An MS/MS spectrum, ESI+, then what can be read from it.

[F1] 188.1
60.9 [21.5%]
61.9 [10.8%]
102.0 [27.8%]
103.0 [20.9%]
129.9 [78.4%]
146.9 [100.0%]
Likely inorganic or metal-containing ion. A better scan would help confirm this. Retention 891 s.

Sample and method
Instrument: ABI Sciex 5600 TripleTOF
Run type: standard
Sample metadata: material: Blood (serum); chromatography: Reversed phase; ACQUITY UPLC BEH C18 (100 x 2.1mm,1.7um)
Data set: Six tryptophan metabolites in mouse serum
